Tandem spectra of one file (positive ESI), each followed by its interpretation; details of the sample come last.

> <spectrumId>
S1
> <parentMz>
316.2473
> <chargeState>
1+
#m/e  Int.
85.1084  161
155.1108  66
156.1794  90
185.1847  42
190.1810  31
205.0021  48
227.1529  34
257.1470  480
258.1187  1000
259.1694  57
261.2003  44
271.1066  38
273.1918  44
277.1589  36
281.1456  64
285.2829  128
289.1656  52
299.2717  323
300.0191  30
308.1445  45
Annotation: Best ion formula, uncertain: C17H34NO4+. Much of the strong signal is not assigned to this ion. It comes off at 402 s.

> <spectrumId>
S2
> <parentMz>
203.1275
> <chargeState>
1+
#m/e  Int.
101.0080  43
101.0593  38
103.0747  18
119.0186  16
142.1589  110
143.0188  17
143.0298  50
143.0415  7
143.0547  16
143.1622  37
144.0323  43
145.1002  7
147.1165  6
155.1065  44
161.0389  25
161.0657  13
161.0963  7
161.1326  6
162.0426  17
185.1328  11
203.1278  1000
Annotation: By mass alone: 145.1002 C11H13+. It comes off at 439 s.

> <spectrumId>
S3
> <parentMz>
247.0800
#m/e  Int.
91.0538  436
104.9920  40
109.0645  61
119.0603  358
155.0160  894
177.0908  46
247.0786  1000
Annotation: By mass alone: 119.0603 C7H7N2+, 91.0538 C7H7+. Possible markers: 91.0538 (benzyl or tropylium). It comes off at 456 s.

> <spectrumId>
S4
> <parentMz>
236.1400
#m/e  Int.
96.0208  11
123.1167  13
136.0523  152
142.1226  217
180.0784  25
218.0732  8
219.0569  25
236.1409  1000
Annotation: Tentative formulas, best first: C10H23NO3P+ 0.09. Neutral losses: C4H8 to 180.0784. By mass alone: 142.1226 C8H16NO+, 123.1167 C9H15+. It comes off at 459 s.

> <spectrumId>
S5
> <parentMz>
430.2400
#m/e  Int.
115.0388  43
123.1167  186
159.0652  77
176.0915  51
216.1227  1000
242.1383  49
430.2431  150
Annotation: Likely COC(=O)CCC(=O)OCCN1C(C)(C)CC(OC(=O)CCC(=O)OC)CC1(C)C (C21H35NO8, [M+H]+). Likely class: Carboxylic acids and derivatives. It comes off at 465 s.
Ranked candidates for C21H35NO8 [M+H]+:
COC(=O)CCC(=O)OCCN1C(C)(C)CC(OC(=O)CCC(=O)OC)CC1(C)C (77%)
something else (23%)
Peaks:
115.0388 = C5H7O3+ (piece *C(=O)CCC(=O)OC)
123.1167 = C9H15+
159.0652 = C7H11O4+ (piece *CCOC(=O)CCC(=O)OC)
176.0915 = C7H14NO4+
216.1227 = C10H18NO4+
242.1383 = C12H20NO4+ (C9H16O4 lost)
430.2431 = C21H36NO8+ precursor

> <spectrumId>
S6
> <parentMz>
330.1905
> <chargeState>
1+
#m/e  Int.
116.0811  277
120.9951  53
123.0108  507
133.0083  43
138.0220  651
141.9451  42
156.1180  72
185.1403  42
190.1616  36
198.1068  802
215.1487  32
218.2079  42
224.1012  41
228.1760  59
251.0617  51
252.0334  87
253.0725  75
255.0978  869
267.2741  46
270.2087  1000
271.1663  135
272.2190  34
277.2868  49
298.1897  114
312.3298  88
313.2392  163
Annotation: Best ion formula, uncertain: C16H28NO6+. A better scan would help confirm this. Much of the strong signal is not assigned to this ion. It comes off at 471 s.

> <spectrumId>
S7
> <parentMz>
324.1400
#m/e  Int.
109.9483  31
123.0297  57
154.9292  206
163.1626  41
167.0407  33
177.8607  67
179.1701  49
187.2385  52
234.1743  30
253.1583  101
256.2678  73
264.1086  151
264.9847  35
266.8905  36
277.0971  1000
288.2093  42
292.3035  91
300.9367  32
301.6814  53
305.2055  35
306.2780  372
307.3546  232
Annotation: Ion formula C14H23NNaO6+; adduct and structure open. A better scan would help confirm this. Much of the strong signal is not assigned to this ion. It comes off at 494 s.

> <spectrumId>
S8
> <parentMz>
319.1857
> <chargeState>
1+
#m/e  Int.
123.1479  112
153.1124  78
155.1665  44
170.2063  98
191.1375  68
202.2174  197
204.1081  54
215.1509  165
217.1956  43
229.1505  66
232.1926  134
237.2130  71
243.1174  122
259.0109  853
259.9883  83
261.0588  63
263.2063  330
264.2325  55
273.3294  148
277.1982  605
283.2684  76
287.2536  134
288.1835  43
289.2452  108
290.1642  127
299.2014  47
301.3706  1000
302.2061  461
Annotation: Ion formula C14H27N2O6+; adduct and structure open. This ion alone may not settle the call. Much of the strong signal is not assigned to this ion. It comes off at 498 s.

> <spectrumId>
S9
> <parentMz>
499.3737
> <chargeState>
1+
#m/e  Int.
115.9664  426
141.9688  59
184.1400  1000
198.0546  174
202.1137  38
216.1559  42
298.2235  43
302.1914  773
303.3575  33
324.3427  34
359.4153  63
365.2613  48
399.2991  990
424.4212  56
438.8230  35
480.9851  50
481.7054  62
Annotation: Ion formula C27H51N2O6+; adduct and structure open. A better scan would help confirm this. Much of the strong signal is not assigned to this ion. It comes off at 547 s.

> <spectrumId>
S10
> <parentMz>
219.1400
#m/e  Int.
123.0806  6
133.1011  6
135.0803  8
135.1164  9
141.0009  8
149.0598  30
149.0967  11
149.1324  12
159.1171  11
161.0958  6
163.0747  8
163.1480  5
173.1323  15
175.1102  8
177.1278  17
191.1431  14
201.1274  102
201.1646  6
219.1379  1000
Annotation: By mass alone: 159.1171 C12H15+, 149.0967 C10H13O+, 123.0806 C8H11O+. It comes off at 566 s.

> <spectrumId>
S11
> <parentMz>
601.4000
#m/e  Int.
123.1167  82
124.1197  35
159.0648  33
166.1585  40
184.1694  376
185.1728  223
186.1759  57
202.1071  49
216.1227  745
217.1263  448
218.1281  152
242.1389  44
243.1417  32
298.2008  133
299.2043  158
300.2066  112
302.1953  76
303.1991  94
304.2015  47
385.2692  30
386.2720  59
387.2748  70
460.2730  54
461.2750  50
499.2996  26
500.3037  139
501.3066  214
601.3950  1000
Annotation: By mass alone: 166.1585 C11H20N+, 123.1167 C9H15+. It comes off at 578 s.

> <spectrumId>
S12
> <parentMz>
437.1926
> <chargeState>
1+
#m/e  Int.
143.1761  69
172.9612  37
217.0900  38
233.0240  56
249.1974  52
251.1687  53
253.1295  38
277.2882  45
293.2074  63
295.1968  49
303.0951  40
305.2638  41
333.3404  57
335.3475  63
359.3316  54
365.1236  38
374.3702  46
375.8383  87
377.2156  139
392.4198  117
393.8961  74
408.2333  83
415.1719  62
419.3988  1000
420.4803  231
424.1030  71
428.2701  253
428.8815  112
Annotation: Best ion formula, uncertain: C24H30NaO6+. Much of the strong signal is not assigned to this ion. It comes off at 583 s.

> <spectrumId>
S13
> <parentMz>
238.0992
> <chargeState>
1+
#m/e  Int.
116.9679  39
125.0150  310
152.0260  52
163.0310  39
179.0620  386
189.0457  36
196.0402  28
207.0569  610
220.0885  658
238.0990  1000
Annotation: [M+H]+ of C13H16ClNO; probably Ketamine, CNC1(c2ccccc2Cl)CCCCC1=O or a near isomer. It comes off at 604 s.
Ranked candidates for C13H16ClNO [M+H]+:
Ketamine, CNC1(c2ccccc2Cl)CCCCC1=O (39%)
1-(2-Chloro-N-methylbenzimidoyl)cyclopentanol, CN=C(c1ccccc1Cl)C1(O)CCCC1 (10%)
1-(2-chlorophenyl)-2-methyliminocyclohexan-1-ol, CN=C1CCCCC1(O)c1ccccc1Cl (5%)
something else (46%)
Peaks:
125.0150 = C7H6Cl+ (C6H11NO lost)
152.0260 = C8H7ClN+ (C5H10O lost)
163.0310 = C10H8Cl+ (C3H9NO lost)
179.0620 = C11H12Cl+ (C2H5NO lost)
189.0457 = C12H10Cl+ (CH7NO lost)
207.0569 = C12H12ClO+ (CH5N lost)
220.0885 = C13H15ClN+ (H2O lost)
238.0990 = C13H17ClNO+ precursor

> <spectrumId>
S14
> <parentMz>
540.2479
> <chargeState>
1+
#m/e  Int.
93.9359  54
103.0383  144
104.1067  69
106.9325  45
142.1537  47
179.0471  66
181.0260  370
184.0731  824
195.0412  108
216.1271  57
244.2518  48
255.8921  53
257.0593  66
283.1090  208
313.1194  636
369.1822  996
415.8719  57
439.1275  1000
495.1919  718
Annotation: Tentative formulas, best first: C32H34N3O5+ 0.14. Neutral losses: C2H7N to 495.1919. By mass alone: 104.1067 C5H14NO+, 103.0383 C4H7O3+. It comes off at 605 s.

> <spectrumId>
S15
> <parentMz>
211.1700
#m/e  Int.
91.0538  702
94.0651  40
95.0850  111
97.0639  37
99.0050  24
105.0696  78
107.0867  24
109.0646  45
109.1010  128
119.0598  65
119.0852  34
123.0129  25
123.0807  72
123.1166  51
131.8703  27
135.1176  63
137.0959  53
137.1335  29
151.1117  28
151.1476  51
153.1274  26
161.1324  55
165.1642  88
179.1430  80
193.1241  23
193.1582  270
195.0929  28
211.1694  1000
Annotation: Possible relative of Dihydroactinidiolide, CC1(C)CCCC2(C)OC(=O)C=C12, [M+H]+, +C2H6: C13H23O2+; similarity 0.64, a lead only. Neutral losses: CH2O2 to 165.1642. By mass alone: 165.1642 C12H21+, 151.1476 C11H19+, 135.1176 C10H15+, 123.1166 C9H15+, 123.0807 C8H11O+, 109.1010 C8H13+, 95.0850 C7H11+. It comes off at 614 s.

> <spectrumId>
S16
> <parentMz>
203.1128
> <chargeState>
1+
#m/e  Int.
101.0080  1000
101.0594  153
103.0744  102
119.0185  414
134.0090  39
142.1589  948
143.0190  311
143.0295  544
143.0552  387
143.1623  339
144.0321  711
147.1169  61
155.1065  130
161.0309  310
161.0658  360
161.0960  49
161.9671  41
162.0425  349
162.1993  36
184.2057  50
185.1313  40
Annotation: Neutral losses: C3H6 to 161.0658. It comes off at 615 s.

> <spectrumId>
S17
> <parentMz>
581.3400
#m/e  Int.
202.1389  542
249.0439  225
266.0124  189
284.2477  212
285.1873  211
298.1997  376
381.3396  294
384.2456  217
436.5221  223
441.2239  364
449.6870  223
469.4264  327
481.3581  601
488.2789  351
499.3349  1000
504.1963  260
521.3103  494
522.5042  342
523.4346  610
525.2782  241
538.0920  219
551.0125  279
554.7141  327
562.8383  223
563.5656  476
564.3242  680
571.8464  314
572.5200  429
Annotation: Neutral losses: C4H8 to 525.2782. It comes off at 624 s.

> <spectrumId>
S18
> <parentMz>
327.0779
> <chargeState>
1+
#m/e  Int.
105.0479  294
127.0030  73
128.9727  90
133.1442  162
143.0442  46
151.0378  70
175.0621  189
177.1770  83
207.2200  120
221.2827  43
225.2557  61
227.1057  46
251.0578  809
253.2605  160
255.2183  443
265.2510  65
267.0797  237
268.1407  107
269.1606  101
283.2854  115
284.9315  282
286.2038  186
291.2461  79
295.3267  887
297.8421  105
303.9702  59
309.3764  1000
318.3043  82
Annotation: By mass alone: 127.0030 C5H3O4+. It comes off at 625 s.

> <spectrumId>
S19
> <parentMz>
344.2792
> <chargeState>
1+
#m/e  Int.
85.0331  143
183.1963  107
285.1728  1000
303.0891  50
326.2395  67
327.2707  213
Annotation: Best ion formula, uncertain: C19H38NO4+. A better scan would help confirm this. Much of the strong signal is not assigned to this ion. It comes off at 628 s.

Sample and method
Organism or sample type: Papio anubis
Instrument: LTQ Orbitrap Velos (Thermo Scientific)
Sample: material: fetal cardiac tissue
Data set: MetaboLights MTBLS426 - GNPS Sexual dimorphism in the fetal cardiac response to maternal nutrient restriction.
